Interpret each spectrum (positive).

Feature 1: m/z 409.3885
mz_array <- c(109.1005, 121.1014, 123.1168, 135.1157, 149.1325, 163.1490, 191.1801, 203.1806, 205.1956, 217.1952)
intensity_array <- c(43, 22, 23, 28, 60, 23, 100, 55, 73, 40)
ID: Possibly a dimer of the ion at 205.1956. Fragments with one fitting formula: 163.1490 C12H19+, 121.1014 C9H13+. tR 19.2 min.

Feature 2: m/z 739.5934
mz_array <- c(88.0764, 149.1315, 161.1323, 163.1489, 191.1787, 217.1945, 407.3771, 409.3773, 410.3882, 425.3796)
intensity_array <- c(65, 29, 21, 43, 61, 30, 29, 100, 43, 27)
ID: Fragments with one fitting formula: 163.1489 C12H19+, 88.0764 C4H10NO+. tR 18.9 min.

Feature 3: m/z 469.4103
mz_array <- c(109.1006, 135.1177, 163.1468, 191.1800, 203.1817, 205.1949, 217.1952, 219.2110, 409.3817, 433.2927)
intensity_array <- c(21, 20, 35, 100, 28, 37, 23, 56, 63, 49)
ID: Candidate ion formulas, none certain: C26H53N4O3+ (score 0.14, explains 79%). Fragments with one fitting formula: 135.1177 C10H15+. tR 18.8 min.

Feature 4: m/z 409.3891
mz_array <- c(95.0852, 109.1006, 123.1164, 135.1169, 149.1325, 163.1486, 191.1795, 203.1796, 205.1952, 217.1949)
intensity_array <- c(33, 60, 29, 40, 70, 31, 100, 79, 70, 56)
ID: Possibly a dimer of the ion at 205.1952. Fragments with one fitting formula: 163.1486 C12H19+. tR 19.1 min.

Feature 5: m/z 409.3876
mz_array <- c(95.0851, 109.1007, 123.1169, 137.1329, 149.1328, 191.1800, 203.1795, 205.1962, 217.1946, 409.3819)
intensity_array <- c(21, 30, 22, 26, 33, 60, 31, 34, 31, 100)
annotation <- c("C7H11+", "C8H13+", "C9H15+", "C10H17+", "C11H17+", "C14H23+", "C15H23+", "C15H25+", "C16H25+ loss of C14H24", "C30H49+ (precursor)")
ID: Tentative composition C30H49+. This scan alone may not settle the call. tR 18.8 min.

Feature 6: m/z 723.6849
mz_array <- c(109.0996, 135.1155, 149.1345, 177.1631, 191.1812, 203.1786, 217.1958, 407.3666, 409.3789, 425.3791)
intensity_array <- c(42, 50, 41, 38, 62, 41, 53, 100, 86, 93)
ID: Unknown. tR 19.2 min.

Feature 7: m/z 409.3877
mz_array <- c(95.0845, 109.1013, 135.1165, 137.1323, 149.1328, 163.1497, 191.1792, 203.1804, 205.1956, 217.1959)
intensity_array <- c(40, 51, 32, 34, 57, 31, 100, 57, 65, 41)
annotation <- c("C7H11+", "C8H13+", "C10H15+", "C10H17+", "C11H17+", NA, "C14H23+", "C15H23+", "C15H25+", "C16H25+ loss of C14H24")
ID: Tentative composition C30H49+. This scan alone may not settle the call. tR 18.8 min.

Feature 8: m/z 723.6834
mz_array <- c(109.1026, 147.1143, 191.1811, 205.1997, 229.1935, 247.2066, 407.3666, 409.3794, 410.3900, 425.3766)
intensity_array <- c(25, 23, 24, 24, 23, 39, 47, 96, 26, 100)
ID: Fragments with one fitting formula: 109.1026 C8H13+. tR 18.8 min.

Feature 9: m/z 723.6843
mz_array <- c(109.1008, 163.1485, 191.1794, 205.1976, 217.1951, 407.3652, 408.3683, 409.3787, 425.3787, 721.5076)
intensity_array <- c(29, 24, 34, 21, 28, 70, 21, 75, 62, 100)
annotation <- c("C8H13+", "C12H19+", "C14H23+", NA, "C16H25+", NA, NA, NA, "C30H49O+", NA)
ID: Tentative composition C48H87N2O2+. Another ion of the same compound would help confirm this. tR 19.3 min.

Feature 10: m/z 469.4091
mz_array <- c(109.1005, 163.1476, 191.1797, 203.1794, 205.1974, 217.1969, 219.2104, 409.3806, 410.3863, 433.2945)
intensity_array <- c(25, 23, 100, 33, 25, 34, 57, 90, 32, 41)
annotation <- c("C8H13+", "C12H19+", "C14H23+", "C15H23+", NA, "C16H25+", "C16H27+", "C30H49+ loss of C2H4O2", NA, NA)
ID: The ion is C32H53O2+. Likely class: Prenol lipids. This scan alone may not settle the call. tR 18.9 min.

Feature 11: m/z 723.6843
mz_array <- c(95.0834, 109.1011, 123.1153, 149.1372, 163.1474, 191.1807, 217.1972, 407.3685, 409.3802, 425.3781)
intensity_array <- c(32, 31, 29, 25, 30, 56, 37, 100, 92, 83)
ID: No confident match or formula. tR 19.2 min.

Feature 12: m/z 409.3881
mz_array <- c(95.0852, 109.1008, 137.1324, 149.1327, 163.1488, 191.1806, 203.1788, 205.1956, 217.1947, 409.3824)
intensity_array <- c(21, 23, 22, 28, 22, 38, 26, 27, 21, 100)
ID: Possibly a dimer of the ion at 205.1956. Fragments with one fitting formula: 163.1488 C12H19+, 149.1327 C11H17+. tR 18.8 min.

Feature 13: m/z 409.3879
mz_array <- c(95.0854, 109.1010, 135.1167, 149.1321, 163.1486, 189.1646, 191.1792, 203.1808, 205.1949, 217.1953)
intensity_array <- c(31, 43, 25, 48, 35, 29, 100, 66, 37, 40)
annotation <- c("C7H11+", "C8H13+", "C10H15+", "C11H17+", "C12H19+", "C14H21+", "C14H23+", "C15H23+", "C15H25+", "C16H25+ loss of C14H24")
ID: Tentative composition C30H49+. This scan alone may not settle the call. tR 18.8 min.

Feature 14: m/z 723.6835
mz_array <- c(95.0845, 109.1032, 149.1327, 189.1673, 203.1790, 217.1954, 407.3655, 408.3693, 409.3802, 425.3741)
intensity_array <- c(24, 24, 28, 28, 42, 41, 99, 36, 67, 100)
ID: Fragments with one fitting formula: 149.1327 C11H17+. tR 19.1 min.

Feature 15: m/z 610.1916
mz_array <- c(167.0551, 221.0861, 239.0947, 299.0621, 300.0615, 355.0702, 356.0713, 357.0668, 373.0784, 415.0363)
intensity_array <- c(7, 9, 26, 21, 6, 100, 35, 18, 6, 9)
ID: Likely siloxane background ion. tR 18.9 min.

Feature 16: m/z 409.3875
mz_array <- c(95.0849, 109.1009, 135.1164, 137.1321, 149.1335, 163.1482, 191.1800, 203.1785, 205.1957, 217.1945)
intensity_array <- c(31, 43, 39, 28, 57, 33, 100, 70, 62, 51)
annotation <- c("C7H11+", "C8H13+", "C10H15+", "C10H17+", "C11H17+", "C12H19+", "C14H23+", "C15H23+", "C15H25+", "C16H25+ loss of C14H24")
ID: Tentative composition C30H49+. This scan alone may not settle the call. tR 18.9 min.

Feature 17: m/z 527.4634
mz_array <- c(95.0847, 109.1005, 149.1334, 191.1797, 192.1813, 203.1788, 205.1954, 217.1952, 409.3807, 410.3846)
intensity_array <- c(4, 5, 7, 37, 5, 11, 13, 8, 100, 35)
annotation <- c("C7H11+", "C8H13+", "C11H17+", "C14H23+", NA, "C15H23+", "C15H25+", "C16H25+", NA, NA)
ID: Tentative composition C34H59N2O2+. Another ion of the same compound would help confirm this. tR 19.2 min.

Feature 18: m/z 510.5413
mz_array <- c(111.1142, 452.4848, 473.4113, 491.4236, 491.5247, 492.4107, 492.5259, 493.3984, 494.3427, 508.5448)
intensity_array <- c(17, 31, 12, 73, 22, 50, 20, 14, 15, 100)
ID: Losses from the precursor: H2O to 492.5259. tR 19.3 min.

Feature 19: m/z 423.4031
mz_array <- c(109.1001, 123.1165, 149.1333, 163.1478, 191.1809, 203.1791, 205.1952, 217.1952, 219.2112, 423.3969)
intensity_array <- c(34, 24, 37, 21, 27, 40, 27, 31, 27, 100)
annotation <- c("C8H13+", "C9H15+", "C11H17+", "C12H19+", "C14H23+", "C15H23+", "C15H25+", "C16H25+", "C16H27+", "C31H51+ (precursor)")
ID: Tentative composition C31H51+. This scan alone may not settle the call. tR 18.9 min.

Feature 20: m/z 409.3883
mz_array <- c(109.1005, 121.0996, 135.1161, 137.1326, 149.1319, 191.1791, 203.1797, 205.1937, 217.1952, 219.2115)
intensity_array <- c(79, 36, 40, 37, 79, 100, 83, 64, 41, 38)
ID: No confident match or formula. tR 19.3 min.

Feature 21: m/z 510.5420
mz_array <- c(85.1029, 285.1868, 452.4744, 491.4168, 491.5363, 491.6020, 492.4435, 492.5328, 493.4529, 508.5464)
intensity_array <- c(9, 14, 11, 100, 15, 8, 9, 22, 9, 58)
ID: Losses from the precursor: H2O to 492.5328. Fragments with one fitting formula: 85.1029 C6H13+. tR 19.2 min.

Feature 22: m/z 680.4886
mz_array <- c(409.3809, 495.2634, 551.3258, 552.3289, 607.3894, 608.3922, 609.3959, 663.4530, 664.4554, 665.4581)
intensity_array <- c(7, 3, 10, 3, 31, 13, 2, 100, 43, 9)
annotation <- c("C30H49+", NA, "C34H48O4P+ loss of C8H19N", NA, "C38H56O4P+ loss of C4H11N", NA, NA, "C42H64O4P+ loss of NH3", NA, NA)
ID: Tentative composition C42H67NO4P+. tR 19.3 min.

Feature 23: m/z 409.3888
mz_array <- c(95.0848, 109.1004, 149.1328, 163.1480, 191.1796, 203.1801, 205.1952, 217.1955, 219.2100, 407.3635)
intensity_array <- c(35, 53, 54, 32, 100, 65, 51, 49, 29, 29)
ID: Possibly a dimer of the ion at 205.1952. Fragments with one fitting formula: 149.1328 C11H17+. tR 18.8 min.

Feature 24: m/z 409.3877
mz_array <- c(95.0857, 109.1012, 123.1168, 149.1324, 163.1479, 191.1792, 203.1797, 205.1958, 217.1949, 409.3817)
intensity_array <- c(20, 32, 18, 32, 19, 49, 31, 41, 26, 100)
annotation <- c("C7H11+", "C8H13+", "C9H15+", "C11H17+", "C12H19+", "C14H23+", "C15H23+", "C15H25+", "C16H25+ loss of C14H24", "C30H49+ (precursor)")
ID: Tentative composition C30H49+. This scan alone may not settle the call. tR 19.3 min.

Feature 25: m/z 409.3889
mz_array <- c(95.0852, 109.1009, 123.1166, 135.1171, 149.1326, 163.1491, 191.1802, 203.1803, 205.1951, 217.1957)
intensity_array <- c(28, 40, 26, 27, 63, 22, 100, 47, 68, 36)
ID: Fragments with one fitting formula: 163.1491 C12H19+, 135.1171 C10H15+. tR 19.2 min.

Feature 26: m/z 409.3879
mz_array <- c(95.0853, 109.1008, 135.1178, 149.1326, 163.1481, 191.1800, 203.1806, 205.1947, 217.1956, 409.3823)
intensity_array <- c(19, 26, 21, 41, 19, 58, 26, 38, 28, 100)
annotation <- c("C7H11+", "C8H13+", "C10H15+", "C11H17+", "C12H19+", "C14H23+", "C15H23+", "C15H25+", "C16H25+ loss of C14H24", "C30H49+ (precursor)")
ID: Tentative composition C30H49+. This scan alone may not settle the call. tR 18.9 min.

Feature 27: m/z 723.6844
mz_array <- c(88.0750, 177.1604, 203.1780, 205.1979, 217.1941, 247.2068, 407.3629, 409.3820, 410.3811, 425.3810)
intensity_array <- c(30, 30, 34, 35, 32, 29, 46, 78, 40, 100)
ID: Fragments with one fitting formula: 88.0750 C4H10NO+. tR 18.8 min.

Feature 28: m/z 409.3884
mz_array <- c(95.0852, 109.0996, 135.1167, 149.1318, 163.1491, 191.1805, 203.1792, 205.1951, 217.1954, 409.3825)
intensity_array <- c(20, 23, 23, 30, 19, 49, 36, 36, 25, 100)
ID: Possibly a dimer of the ion at 205.1951. Fragments with one fitting formula: 163.1491 C12H19+. tR 19.3 min.

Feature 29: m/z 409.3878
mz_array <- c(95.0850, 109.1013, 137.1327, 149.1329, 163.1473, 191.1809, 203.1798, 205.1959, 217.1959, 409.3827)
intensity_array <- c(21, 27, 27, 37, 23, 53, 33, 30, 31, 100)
annotation <- c("C7H11+", "C8H13+", "C10H17+", "C11H17+", "C12H19+", "C14H23+", "C15H23+", "C15H25+", "C16H25+ loss of C14H24", "C30H49+ (precursor)")
ID: Tentative composition C30H49+. This scan alone may not settle the call. tR 18.8 min.

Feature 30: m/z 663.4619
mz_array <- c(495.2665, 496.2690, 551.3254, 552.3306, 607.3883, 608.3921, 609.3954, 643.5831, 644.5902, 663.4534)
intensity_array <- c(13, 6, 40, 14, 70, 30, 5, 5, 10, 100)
annotation <- c("C30H40O4P+ loss of C12H24", NA, "C34H48O4P+ loss of C8H16", NA, "C38H56O4P+ loss of C4H8", NA, NA, NA, NA, "C42H64O4P+ (precursor)")
ID: [M+H]+ of C42H63O4P, probably Tris(2,4-di-tert-butylphenyl)phosphate, CC(C)(C)c1ccc(OP(=O)(Oc2ccc(C(C)(C)C)cc2C(C)(C)C)Oc2ccc(C(C)(C)C)cc2C(C)(C)C)c(C(C)(C)C)c1. Likely class: Organic phosphoric acids and derivatives. This scan alone may not settle the call. tR 19.3 min.
Possible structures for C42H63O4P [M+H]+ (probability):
Tris(2,4-di-tert-butylphenyl)phosphate, CC(C)(C)c1ccc(OP(=O)(Oc2ccc(C(C)(C)C)cc2C(C)(C)C)Oc2ccc(C(C)(C)C)cc2C(C)(C)C)c(C(C)(C)C)c1: 0.82
none of these: 0.18

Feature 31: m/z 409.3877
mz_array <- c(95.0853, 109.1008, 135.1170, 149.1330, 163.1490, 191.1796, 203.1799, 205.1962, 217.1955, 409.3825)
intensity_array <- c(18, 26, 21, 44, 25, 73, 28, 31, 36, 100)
annotation <- c("C7H11+", "C8H13+", "C10H15+", "C11H17+", "C12H19+", "C14H23+", "C15H23+", "C15H25+", "C16H25+ loss of C14H24", "C30H49+ (precursor)")
ID: Tentative composition C30H49+. This scan alone may not settle the call. tR 18.9 min.

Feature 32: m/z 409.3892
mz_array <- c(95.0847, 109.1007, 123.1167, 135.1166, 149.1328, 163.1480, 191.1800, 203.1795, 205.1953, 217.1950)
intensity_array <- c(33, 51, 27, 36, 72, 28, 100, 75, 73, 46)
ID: Possibly a dimer of the ion at 205.1953. Fragments with one fitting formula: 149.1328 C11H17+. tR 19.1 min.

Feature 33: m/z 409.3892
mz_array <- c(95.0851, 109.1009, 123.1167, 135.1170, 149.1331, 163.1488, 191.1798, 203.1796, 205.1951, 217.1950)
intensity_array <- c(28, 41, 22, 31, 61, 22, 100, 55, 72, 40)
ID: Fragments with one fitting formula: 163.1488 C12H19+, 149.1331 C11H17+. tR 19.2 min.

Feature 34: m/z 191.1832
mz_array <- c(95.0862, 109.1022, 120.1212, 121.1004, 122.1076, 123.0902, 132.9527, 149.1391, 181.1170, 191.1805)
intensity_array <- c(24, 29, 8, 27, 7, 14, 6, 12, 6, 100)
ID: Unassigned. tR 19.2 min.

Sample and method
Organism or sample type: Euphorbia abdelkuri
MS platform: Maxis II q-TOF
Preparation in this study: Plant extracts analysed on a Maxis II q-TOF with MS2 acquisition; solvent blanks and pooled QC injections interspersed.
Title: Various plant parts
Tags: Euphorbia, LC-MS
